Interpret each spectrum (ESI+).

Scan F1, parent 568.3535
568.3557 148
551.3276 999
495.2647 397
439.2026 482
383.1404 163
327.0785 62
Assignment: Precursor loses NH3 to 551.3276. Fragment formulas: 551.3276 C34H48O4P+, 439.2026 C26H32O4P+. Likely formula C34H47O4P ([M+NH4]+, ion C34H51NO4P+). Confidence 0.90. Elutes at 335 s.
Possible structures for C34H47O4P [M+NH4]+ (probability): bis(2,4-ditert-butylphenyl) phenyl phosphate, CC(C)(C)c1ccc(OP(=O)(Oc2ccccc2)Oc2ccc(C(C)(C)C)cc2C(C)(C)C)c(C(C)(C)C)c1 (22%) | CC(C)(C)c1ccc(OP(=O)(Oc2ccc(C(C)(C)C)cc2)Oc2ccc(C(C)(C)C)cc2C(C)(C)C)cc1 (in silico) (12%) | none of these (66%)

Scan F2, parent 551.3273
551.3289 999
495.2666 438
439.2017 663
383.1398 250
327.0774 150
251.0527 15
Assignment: Precursor loses C4H8 to 495.2666. Main product ions: 495.2666 C30H40O4P+, 439.2017 C26H32O4P+. [M+H]+ of C34H47O4P; best candidate, uncertain: bis(2,4-ditert-butylphenyl) phenyl phosphate, CC(C)(C)c1ccc(OP(=O)(Oc2ccccc2)Oc2ccc(C(C)(C)C)cc2C(C)(C)C)c(C(C)(C)C)c1. Likely class: Organic phosphoric acids and derivatives. Confidence 0.55. Elutes at 337 s.
Possible structures for C34H47O4P [M+H]+ (probability): bis(2,4-ditert-butylphenyl) phenyl phosphate, CC(C)(C)c1ccc(OP(=O)(Oc2ccccc2)Oc2ccc(C(C)(C)C)cc2C(C)(C)C)c(C(C)(C)C)c1 (55%) | none of these (45%)

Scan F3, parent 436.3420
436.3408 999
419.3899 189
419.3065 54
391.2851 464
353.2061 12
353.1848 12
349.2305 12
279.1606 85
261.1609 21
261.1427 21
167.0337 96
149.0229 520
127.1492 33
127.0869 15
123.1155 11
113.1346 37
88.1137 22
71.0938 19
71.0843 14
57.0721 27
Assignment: Precursor loses C2H7N to 391.2851. Ion formula probably C26H46NO4+. This spectrum alone may not be enough to confirm it. Confidence 0.67. Elutes at 334 s.

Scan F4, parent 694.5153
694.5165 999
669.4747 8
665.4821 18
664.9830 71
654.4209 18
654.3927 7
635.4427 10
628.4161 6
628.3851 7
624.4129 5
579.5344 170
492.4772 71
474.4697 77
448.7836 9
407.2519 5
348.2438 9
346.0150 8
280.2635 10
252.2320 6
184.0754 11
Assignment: Ranked ion formulas (unconfirmed): C40H73NO6P+ (63% of fragment height). Assuming C40H73NO6P+: peaks explained: 635.4427 C37H64O6P+, 492.4772 C32H62NO2+, 474.4697 C32H60NO+, 280.2635 C18H34NO+, 184.0754 C12H10NO+. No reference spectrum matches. Elutes at 303 s.

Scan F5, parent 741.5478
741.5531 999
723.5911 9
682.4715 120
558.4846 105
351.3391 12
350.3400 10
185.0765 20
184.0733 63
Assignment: Composition C39H79N2NaO7P+; not identified further. Confidence 0.96. Elutes at 335 s.

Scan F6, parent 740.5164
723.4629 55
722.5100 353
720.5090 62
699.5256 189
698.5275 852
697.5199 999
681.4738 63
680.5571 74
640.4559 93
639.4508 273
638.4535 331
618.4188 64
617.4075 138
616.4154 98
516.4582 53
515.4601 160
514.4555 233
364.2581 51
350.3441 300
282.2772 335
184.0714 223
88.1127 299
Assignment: Precursor loses H2O to 722.5100. Low-mass fragments fit 88.1127 C5H14N+. Formula: undetermined. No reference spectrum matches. Elutes at 302 s.

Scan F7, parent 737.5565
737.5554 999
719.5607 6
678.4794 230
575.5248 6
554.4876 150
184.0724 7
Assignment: Probably SM 35:2;O2, C40H79N2O6P, as [M+Na]+. Confidence 0.80. Elutes at 338 s.

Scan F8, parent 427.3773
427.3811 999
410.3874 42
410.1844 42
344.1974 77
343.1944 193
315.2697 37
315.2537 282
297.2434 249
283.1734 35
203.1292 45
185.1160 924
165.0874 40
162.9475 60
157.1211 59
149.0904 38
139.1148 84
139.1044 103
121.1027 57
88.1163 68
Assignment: Likely formula C26H50O4 ([M+H]+, ion C26H51O4+). Likely class: Fatty Acyls. This scan alone may not settle the call. Confidence 0.85. Elutes at 326 s.
Possible structures for C26H50O4 [M+H]+ (probability): Dioctyl sebacate, CCCCCCCCOC(=O)CCCCCCCCC(=O)OCCCCCCCC (8%) | bis (2ethylhexyl) sebacate, CCCCC(CC)COC(=O)CCCCCCCCC(=O)OCC(CC)CCCC (7%) | none of these (85%)

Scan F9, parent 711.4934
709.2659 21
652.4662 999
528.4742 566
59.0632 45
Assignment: Ion formula probably C42H67N2O7+. This ion alone may not settle the call. Confidence 0.80. Elutes at 322 s.

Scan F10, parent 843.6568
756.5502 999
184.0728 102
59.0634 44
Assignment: Fragment formulas: 756.5502 C42H79NO8P+, 184.0728 C5H15NO4P+. Ion formula probably C47H92N2O8P+. Confidence 0.68. Elutes at 338 s.

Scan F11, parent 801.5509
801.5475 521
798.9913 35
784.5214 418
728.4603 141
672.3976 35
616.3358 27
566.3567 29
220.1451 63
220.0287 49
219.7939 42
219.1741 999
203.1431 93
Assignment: Fragments: 784.5214 C48H70N3O6+, 728.4603 C44H62N3O6+, 220.1451 C12H18N3O+, 219.1741 C15H23O+, 203.1431 C14H19O+. [M+NH4]+ of C48H69N3O6; best candidate, uncertain: Irganox 3114, CC(C)(C)c1cc(Cn2c(=O)n(Cc3cc(C(C)(C)C)c(O)c(C(C)(C)C)c3)c(=O)n(Cc3cc(C(C)(C)C)c(O)c(C(C)(C)C)c3)c2=O)cc(C(C)(C)C)c1O. Likely class: Benzene and substituted derivatives. Confidence 0.66. Elutes at 336 s.
Possible structures for C48H69N3O6 [M+NH4]+ (probability): Irganox 3114, CC(C)(C)c1cc(Cn2c(=O)n(Cc3cc(C(C)(C)C)c(O)c(C(C)(C)C)c3)c(=O)n(Cc3cc(C(C)(C)C)c(O)c(C(C)(C)C)c3)c2=O)cc(C(C)(C)C)c1O (66%) | none of these (34%)

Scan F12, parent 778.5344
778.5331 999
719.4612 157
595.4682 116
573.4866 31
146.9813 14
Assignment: Precursor loses C3H9N to 719.4612. Fragment formulas: 719.4612 C39H69NaO8P+, 146.9813 C2H5NaO4P+. Ion formula probably C42H78NNaO8P+. Confidence 0.51. Elutes at 339 s.

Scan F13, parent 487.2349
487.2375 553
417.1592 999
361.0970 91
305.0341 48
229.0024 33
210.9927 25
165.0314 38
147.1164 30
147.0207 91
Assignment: Main product ions: 417.1592 C19H31O6P2+, 361.0970 C15H23O6P2+, 305.0341 C11H15O6P2+, 147.0207 C5H8O3P+. Likely formula C24H40O6P2 ([M+H]+, ion C24H41O6P2+). Confidence 0.78. Elutes at 308 s.
Possible structures for C24H40O6P2 [M+H]+ (probability): CC(C)(C)COP1OCC2(CO1)COP(Oc1ccc(C(C)(C)C)cc1C(C)(C)C)OC2 (in silico) (20%) | none of these (80%)

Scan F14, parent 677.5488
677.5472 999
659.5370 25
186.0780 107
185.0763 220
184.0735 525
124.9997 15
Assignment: Probably SM 32:1;O2, C37H75N2O6P, as [M+H]+. The selected precursor is its M+2 isotope peak. Confidence 0.86. Elutes at 302 s.

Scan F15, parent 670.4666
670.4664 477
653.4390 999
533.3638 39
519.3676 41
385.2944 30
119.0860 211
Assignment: Precursor loses NH3 to 653.4390. Main product ions: 653.4390 C40H61O7+, 519.3676 C31H51O6+, 119.0860 C9H11+. Likely formula C40H60O7 ([M+NH4]+, ion C40H64NO7+). Confidence 0.79. Elutes at 322 s.
Possible structures for C40H60O7 [M+NH4]+ (probability): CCCCCCCCCCCCCCCCCC(=O)OCC(O)C1OC(c2ccc(C)cc2)OC2COC(c3ccc(C)cc3)OC21 (30%) | CCCCCCCCCCCCCCCCCC(=O)OCC(O)C1OC(c2ccc(C)c(C)c2)OC2COC(c3ccccc3)OC21 (in silico) (3%) | CCCCCCCCCCCCCCCC(=O)OCC(O)C1OC(c2ccc(CC)cc2)OC2COC(c3ccc(CC)cc3)OC21 (in silico) (3%) | none of these (64%)

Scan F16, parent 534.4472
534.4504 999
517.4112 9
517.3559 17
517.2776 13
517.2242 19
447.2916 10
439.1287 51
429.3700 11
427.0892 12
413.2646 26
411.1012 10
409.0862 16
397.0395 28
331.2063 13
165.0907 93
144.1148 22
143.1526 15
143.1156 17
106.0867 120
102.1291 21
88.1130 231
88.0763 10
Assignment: Low-mass fragments fit 106.0867 C4H12NO2+, 88.1130 C5H14N+. Ranked ion formulas (unconfirmed): C33H60NO4+ (44% of fragment height). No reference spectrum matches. Elutes at 317 s.

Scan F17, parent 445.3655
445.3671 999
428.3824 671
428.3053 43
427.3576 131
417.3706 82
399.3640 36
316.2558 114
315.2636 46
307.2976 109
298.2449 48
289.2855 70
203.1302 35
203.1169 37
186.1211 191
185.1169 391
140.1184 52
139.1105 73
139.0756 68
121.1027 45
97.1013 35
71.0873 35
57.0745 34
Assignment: Precursor loses H2O to 427.3576, CO to 417.3706. Composition C29H49O3+; not identified further. This scan alone may not settle the call. Elutes at 329 s.

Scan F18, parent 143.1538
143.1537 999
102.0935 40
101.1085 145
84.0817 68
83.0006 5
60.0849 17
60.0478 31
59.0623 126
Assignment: Precursor loses C3H9N to 84.0817. Peaks explained: 101.1085 C5H13N2+, 84.0817 C5H10N+. Likely formula C8H18N2 ([M+H]+, ion C8H19N2+). Elutes at 337 s.

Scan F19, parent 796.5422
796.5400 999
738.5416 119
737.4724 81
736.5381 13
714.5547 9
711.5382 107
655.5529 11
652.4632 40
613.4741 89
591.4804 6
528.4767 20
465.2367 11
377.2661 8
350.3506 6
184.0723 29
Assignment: Precursor loses C3H9N to 737.4724. Fragments: 737.4724 C39H71NaO9P+, 652.4632 C35H68NNaO6P+, 465.2367 C23H39NaO6P+. Tentatively the lipid PC 34:2;O (C42H80NO9P, [M+Na]+). Confidence 0.65. Elutes at 328 s.

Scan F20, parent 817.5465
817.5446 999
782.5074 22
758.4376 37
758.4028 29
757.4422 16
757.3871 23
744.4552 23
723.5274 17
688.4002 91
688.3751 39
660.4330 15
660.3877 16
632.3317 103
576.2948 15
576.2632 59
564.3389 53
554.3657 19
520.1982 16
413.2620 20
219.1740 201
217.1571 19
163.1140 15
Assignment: Precursor loses H2O + NH3 to 782.5074. Ion formula probably C48H73N4O7+. This scan alone may not settle the call. Confidence 0.73. Elutes at 321 s.

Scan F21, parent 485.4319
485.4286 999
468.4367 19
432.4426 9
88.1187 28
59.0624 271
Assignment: Ion formula probably C28H57N2O4+. This ion alone may not settle the call. Elutes at 329 s.

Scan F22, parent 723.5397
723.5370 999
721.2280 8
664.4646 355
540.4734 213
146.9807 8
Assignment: Precursor loses C3H9N to 664.4646. Tentatively the lipid SM 34:2;O2 (C39H77N2O6P, [M+Na]+). Confidence 0.55. Elutes at 314 s.

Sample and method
Source: Homo sapiens
Study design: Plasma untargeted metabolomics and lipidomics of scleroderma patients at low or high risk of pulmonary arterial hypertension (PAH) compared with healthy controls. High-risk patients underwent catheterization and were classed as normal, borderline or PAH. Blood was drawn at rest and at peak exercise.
This injection: material: plasma; treatment: peak exercise; clinical group: scleroderma with PAH; method: reversed-phase LC-MS, positive mode, QTOF
Dataset: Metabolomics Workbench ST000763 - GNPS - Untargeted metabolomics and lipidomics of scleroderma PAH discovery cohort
